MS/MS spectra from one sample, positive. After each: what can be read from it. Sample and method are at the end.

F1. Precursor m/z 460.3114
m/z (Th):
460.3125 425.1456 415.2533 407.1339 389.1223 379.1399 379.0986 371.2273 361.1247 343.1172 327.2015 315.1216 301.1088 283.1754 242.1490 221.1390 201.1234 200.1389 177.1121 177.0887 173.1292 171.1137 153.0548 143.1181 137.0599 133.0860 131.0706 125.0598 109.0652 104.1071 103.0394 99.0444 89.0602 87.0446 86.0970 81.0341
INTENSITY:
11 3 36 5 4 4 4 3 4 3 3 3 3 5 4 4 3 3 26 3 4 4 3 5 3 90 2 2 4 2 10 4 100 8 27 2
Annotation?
Tentative composition C20H46NO10+. Class: Organooxygen compounds. Retention time: 3.7 min.
Peak assignments: 87.0446 C4H7O2+; 89.0602 C4H9O2+; 99.0444 C5H7O2+; 103.0394 C4H7O3+; 109.0652 C7H9O+; 177.1121 C8H17O4+; 283.1754 C12H27O7+; 415.2533 C18H39O10+ (loss of C2H7N); 460.3125 precursor

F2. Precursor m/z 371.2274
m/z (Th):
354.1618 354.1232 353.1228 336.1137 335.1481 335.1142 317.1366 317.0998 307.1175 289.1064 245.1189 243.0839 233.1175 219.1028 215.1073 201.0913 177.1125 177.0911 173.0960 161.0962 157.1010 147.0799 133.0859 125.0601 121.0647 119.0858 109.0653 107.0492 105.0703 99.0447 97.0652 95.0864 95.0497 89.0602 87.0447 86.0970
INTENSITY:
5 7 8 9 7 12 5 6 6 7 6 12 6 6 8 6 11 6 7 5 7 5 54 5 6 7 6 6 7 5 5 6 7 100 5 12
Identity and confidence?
By mass alone: 157.1010 C12H13+, 125.0601 C7H9O2+, 121.0647 C8H9O+, 119.0858 C9H11+, 109.0653 C7H9O+, 107.0492 C7H7O+, 105.0703 C8H9+, 99.0447 C5H7O2+, 97.0652 C6H9O+, 95.0497 C6H7O+, 89.0602 C4H9O2+, 87.0447 C4H7O2+, 86.0970 C5H12N+. Commonly read as 89.0602 (polyethylene glycol unit), though other structures fit. No confident formula. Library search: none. Retention time: 3.8 min.

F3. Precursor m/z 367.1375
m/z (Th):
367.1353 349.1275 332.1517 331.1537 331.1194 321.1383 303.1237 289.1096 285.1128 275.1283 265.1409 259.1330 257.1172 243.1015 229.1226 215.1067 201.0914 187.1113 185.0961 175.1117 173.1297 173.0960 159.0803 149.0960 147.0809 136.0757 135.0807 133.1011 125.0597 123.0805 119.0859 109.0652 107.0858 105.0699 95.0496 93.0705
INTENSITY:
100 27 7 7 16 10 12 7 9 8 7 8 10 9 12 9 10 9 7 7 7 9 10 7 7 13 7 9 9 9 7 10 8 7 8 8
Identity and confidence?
Precursor loses H2O to 349.1275. By mass alone: 149.0960 C10H13O+, 136.0757 C8H10NO+, 125.0597 C7H9O2+, 119.0859 C9H11+, 109.0652 C7H9O+, 107.0858 C8H11+, 105.0699 C8H9+, 95.0496 C6H7O+, 93.0705 C7H9+. Commonly read as 136.0757 (tyrosine immonium), though other structures fit. No confident formula. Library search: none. Retention time: 3.8 min.

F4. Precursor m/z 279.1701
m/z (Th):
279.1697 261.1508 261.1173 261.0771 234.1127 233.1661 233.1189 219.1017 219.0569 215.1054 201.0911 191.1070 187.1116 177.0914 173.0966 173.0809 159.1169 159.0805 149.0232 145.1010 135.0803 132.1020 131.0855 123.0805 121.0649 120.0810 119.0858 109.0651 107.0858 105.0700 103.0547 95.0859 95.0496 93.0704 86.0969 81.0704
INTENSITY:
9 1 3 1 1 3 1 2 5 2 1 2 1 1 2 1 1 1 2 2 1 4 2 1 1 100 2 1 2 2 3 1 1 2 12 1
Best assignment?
[M+H]+ of C15H22N2O3; a weak lead is H-Phe-Leu-OH, CC(C)CC(NC(=O)C(N)Cc1ccccc1)C(=O)O or something close to it. Class: Carboxylic acids and derivatives. Retention time: 3.8 min.
Peak assignments: 86.0969 C5H12N+; 120.0810 C8H10N+; 132.1020 C6H14NO2+; 279.1697 precursor

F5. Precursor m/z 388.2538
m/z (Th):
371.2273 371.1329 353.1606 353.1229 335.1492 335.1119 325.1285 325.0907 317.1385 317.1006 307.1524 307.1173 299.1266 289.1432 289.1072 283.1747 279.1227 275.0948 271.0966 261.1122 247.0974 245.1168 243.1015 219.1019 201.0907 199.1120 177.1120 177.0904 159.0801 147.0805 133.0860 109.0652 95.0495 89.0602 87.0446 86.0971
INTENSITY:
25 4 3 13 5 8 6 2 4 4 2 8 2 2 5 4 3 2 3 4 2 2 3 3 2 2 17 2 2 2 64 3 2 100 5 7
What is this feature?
Likely Octaethylene glycol, OCCOCCOCCOCCOCCOCCOCCOCCO (C16H34O9, [M+NH4]+). Class: Organooxygen compounds. Retention time: 3.8 min.
Chance of each structure for C16H34O9 [M+NH4]+: Octaethylene glycol, OCCOCCOCCOCCOCCOCCOCCOCCO: 0.87; none of these: 0.13
Peak assignments: 87.0446 C4H7O2+; 89.0602 C4H9O2+ (piece *CCOCCO); 177.1120 C8H17O4+ (piece *CCOCCOCCOCCO); 371.2273 C16H35O9+ (loss of NH3)

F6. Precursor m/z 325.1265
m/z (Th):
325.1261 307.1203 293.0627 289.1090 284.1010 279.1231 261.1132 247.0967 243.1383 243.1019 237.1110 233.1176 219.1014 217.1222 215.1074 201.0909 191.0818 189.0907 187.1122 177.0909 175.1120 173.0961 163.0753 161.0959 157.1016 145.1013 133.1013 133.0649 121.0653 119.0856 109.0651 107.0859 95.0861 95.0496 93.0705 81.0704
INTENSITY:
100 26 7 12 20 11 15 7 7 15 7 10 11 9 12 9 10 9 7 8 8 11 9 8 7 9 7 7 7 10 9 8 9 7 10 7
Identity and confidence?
Likely formula C14H22O7 ([M+Na]+, ion C14H22NaO7+). A better scan would help confirm this. Retention time: 3.8 min.
Peak assignments: 81.0704 C6H9+; 93.0705 C7H9+; 95.0496 C6H7O+; 95.0861 C7H11+; 107.0859 C8H11+; 109.0651 C7H9O+; 119.0856 C9H11+; 121.0653 C8H9O+; 133.0649 C9H9O+; 157.1016 C12H13+; 161.0959 C11H13O+; 163.0753 C10H11O2+; 173.0961 C12H13O+; 175.1120 C12H15O+; 177.0909 C11H13O2+; 187.1122 C13H15O+; 189.0907 C12H13O2+; 201.0909 C13H13O2+; 219.1014 C13H15O3+; 233.1176 C14H17O3+ (loss of H5NaO4); 237.1110 C11H18NaO4+ (loss of C3H4O3); 247.0967 C14H15O4+ (loss of H7NaO3); 325.1261 precursor

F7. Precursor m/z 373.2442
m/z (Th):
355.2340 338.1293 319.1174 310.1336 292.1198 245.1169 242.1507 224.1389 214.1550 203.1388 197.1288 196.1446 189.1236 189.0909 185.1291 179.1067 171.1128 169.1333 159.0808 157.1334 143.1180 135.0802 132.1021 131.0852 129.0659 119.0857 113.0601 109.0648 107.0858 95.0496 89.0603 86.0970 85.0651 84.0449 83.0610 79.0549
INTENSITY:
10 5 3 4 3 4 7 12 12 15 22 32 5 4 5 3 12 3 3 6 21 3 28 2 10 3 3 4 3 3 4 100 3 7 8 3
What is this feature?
[M+H]+ of C17H32N4O5; a weak lead is Gln-Leu-Ile, CCC(C)C(NC(=O)C(CC(C)C)NC(=O)C(N)CCC(N)=O)C(=O)O or something close to it. Retention time: 3.9 min.
Chance of each structure for C17H32N4O5 [M+H]+: Gln-Ile-Leu, CCC(C)C(NC(=O)C(N)CCC(N)=O)C(=O)NC(CC(C)C)C(=O)O: 0.08; Gln-Leu-Ile, CCC(C)C(NC(=O)C(CC(C)C)NC(=O)C(N)CCC(N)=O)C(=O)O: 0.05; Gln-Leu-Leu, CC(C)CC(NC(=O)C(CC(C)C)NC(=O)C(N)CCC(N)=O)C(=O)O: 0.05; none of these: 0.82
Peak assignments: 83.0610 C4H7N2+; 84.0449 C4H6NO+; 86.0970 C5H12N+; 129.0659 C5H9N2O2+; 132.1021 C6H14NO2+; 143.1180 C7H15N2O+; 157.1334 C8H17N2O+; 171.1128 C8H15N2O2+; 185.1291 C9H17N2O2+; 189.1236 C8H17N2O3+; 196.1446 C10H18N3O+; 197.1288 C10H17N2O2+; 203.1388 C9H19N2O3+; 214.1550 C10H20N3O2+; 224.1389 C11H18N3O2+; 242.1507 C11H20N3O3+; 355.2340 C17H31N4O4+ (loss of H2O)

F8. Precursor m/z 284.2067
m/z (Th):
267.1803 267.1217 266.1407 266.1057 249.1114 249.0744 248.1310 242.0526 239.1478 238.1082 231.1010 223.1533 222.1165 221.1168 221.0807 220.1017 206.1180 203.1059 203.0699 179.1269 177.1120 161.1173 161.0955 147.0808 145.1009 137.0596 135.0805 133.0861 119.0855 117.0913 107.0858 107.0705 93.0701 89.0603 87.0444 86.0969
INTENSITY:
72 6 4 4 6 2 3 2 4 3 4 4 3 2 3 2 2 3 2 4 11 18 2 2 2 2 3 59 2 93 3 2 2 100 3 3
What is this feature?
[M+NH4]+ of C12H26O6; a weak lead is 3,6,9,12,15-Pentaoxaheptadecan-1-ol, CCOCCOCCOCCOCCOCCO or something close to it. Class: Organooxygen compounds. Retention time: 3.9 min.
Chance of each structure for C12H26O6 [M+NH4]+: 3,6,9,12,15-Pentaoxaheptadecan-1-ol, CCOCCOCCOCCOCCOCCO: 0.34; none of these: 0.66
Peak assignments: 89.0603 C4H9O2+; 117.0913 C6H13O2+; 223.1533 C10H23O5+ (loss of C2H7NO); 267.1803 C12H27O6+ (loss of NH3)

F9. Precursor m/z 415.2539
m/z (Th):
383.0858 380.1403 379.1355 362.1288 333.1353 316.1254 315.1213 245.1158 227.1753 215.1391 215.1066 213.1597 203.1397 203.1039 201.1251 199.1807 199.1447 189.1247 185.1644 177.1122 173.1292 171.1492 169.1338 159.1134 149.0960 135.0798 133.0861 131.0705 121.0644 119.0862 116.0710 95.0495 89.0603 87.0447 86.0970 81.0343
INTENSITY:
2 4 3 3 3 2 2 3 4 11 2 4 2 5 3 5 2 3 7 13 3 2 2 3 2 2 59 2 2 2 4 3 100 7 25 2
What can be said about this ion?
By mass alone: 89.0603 C4H9O2+, 87.0447 C4H7O2+, 86.0970 C5H12N+. Commonly read as 89.0603 (polyethylene glycol unit), 86.0970 (leucine or isoleucine immonium), though other structures fit. No confident formula. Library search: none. Retention time: 3.9 min.

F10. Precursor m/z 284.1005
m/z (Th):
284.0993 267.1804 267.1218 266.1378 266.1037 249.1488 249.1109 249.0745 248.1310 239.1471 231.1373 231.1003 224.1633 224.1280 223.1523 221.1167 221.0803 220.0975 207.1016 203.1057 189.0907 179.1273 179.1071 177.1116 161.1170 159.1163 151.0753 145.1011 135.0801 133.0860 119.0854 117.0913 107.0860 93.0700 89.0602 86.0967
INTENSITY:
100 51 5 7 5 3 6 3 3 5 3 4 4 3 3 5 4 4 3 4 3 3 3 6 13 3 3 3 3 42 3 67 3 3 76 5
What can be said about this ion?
Ion formula C13H15N3NaO3+; adduct and structure open. This ion alone may not settle the call. Retention time: 3.9 min.

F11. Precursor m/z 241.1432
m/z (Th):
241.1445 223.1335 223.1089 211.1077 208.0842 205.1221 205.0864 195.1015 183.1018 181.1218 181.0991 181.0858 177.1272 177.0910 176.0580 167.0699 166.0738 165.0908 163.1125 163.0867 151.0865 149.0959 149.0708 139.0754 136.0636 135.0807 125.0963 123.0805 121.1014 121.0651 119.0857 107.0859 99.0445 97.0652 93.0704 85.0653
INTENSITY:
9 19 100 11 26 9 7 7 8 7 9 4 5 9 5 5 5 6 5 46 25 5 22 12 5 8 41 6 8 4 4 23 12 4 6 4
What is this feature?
Ion formula C13H21O4+; adduct and structure open. A better scan would help confirm this. Some main peaks are unassigned, so the spectrum may be mixed. Retention time: 3.9 min.

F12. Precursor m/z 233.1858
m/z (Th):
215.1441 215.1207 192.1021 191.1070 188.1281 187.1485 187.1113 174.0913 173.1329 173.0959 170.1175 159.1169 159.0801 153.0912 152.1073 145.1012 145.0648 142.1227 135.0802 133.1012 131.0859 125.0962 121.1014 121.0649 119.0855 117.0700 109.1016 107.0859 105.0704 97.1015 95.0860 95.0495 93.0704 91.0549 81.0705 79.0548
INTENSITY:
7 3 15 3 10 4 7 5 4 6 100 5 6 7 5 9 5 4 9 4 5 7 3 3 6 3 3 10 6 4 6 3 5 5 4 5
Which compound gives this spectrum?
Likely formula C11H21NO3 ([M+NH4]+, ion C11H25N2O3+). Retention time: 3.9 min.
Chance of each structure for C11H21NO3 [M+NH4]+: ethyl 9-amino-9-oxononanoate, CCOC(=O)CCCCCCCC(N)=O: 0.11; none of these: 0.89
Peak assignments: 79.0548 C6H7+; 81.0705 C6H9+; 91.0549 C7H7+; 93.0704 C7H9+; 95.0860 C7H11+; 105.0704 C8H9+; 107.0859 C8H11+; 119.0855 C9H11+; 125.0962 C8H13O+; 142.1227 C8H16NO+ (loss of C3H9NO2); 152.1073 C9H14NO+ (loss of C2H11NO2); 170.1175 C9H16NO2+ (loss of C2H9NO); 188.1281 C9H18NO3+ (loss of C2H7N)

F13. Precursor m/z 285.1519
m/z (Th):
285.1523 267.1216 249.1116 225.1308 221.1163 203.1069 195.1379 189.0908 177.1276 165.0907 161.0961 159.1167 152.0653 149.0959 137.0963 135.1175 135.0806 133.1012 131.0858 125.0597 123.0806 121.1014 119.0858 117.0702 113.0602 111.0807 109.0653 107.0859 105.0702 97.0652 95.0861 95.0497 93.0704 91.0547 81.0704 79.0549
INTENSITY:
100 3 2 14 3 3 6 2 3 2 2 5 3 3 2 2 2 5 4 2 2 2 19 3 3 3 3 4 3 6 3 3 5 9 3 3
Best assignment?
Tentative composition C15H25O3S+. Retention time: 3.9 min.
Peak assignments: 79.0549 C6H7+; 81.0704 C6H9+; 91.0547 C7H7+; 93.0704 C7H9+; 95.0497 C6H7O+; 95.0861 C7H11+; 97.0652 C6H9O+; 105.0702 C8H9+; 107.0859 C8H11+; 109.0653 C7H9O+; 111.0807 C7H11O+; 113.0602 C6H9O2+; 117.0702 C9H9+; 119.0858 C9H11+; 125.0597 C7H9O2+; 135.1175 C10H15+; 137.0963 C9H13O+; 149.0959 C10H13O+; 152.0653 C9H12S+•; 159.1167 C12H15+; 161.0961 C11H13O+; 165.0907 C10H13O2+; 177.1276 C12H17O+; 189.0908 C12H13O2+ (loss of C3H12OS); 195.1379 C12H19O2+ (loss of C3H6OS); 203.1069 C13H15O2+ (loss of C2H10OS); 225.1308 C13H21OS+ (loss of C2H4O2); 285.1523 precursor

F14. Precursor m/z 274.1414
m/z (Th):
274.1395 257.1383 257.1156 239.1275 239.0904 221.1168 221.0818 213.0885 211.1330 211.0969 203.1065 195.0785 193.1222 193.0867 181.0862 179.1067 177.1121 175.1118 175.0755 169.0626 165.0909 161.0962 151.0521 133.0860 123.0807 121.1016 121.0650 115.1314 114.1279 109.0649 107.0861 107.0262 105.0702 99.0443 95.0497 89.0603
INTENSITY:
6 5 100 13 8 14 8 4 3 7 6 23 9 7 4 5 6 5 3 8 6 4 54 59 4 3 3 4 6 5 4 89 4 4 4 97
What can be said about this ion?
Likely 2-[2-[2-[2-(2-chloroethoxy)ethoxy]ethoxy]ethoxy]ethanol, OCCOCCOCCOCCOCCCl (C10H21ClO5, [M+NH4]+). Class: Organooxygen compounds. Retention time: 4.0 min.
Chance of each structure for C10H21ClO5 [M+NH4]+: 2-[2-[2-[2-(2-chloroethoxy)ethoxy]ethoxy]ethoxy]ethanol, OCCOCCOCCOCCOCCCl: 0.71; none of these: 0.29
Peak assignments: 89.0603 C4H9O2+ (piece *CCOCCO); 105.0702 C8H9+; 107.0262 C4H8ClO+ (piece *CCOCCCl); 107.0861 C8H11+; 109.0649 C7H9O+; 169.0626 C6H14ClO3+ (piece *OCCOCCOCCCl); 177.1121 C8H17O4+ (piece *CCOCCOCCOCCO); 195.0785 C8H16ClO3+ (piece *CCOCCOCCOCCCl); 257.1156 C10H22ClO5+ (loss of NH3); 274.1395 precursor

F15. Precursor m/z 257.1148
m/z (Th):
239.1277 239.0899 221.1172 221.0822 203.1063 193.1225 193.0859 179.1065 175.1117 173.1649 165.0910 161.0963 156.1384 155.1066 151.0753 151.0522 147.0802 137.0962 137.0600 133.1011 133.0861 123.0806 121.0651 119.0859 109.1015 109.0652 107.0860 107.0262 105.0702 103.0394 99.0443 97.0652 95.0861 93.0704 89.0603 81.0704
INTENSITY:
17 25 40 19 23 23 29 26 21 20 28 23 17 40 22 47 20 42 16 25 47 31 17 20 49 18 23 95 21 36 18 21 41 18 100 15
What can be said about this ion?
By mass alone: 155.1066 C9H15O2+, 137.0962 C9H13O+, 137.0600 C8H9O2+, 121.0651 C8H9O+, 119.0859 C9H11+, 109.1015 C8H13+, 109.0652 C7H9O+, 107.0860 C8H11+, 105.0702 C8H9+, 103.0394 C4H7O3+, 99.0443 C5H7O2+, 97.0652 C6H9O+, 95.0861 C7H11+, 93.0704 C7H9+, 89.0603 C4H9O2+, 81.0704 C6H9+. Commonly read as 89.0603 (polyethylene glycol unit), though other structures fit. No confident formula. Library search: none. Retention time: 4.0 min.

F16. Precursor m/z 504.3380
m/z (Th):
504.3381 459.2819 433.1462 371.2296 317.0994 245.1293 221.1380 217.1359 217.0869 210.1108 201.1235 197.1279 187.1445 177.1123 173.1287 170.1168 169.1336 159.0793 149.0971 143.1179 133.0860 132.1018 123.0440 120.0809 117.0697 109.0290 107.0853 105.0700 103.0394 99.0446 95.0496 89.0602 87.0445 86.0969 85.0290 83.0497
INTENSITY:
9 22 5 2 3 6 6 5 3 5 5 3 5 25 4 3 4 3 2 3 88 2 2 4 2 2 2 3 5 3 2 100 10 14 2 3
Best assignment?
Tentatively CCOCCOCCOCCOCCOCCOCCOCCOCCOCCOCCO (C22H46O11, [M+NH4]+). Retention time: 4.0 min.
Chance of each structure for C22H46O11 [M+NH4]+: CCOCCOCCOCCOCCOCCOCCOCCOCCOCCOCCO: 0.60; OCCOCCOCCOCCOCCCCOCCOCCOCCOCCOCCO: 0.03; none of these: 0.37
Peak assignments: 87.0445 C4H7O2+; 89.0602 C4H9O2+; 103.0394 C4H7O3+; 177.1123 C8H17O4+; 221.1380 C10H21O5+; 459.2819 C20H43O11+ (loss of C2H7N); 504.3381 precursor

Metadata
Source given for the study: environmental samples
MS platform: Q Exactive
Material: seawater dissolved organic matter
Method: IODA acquisition, positive mode
Project: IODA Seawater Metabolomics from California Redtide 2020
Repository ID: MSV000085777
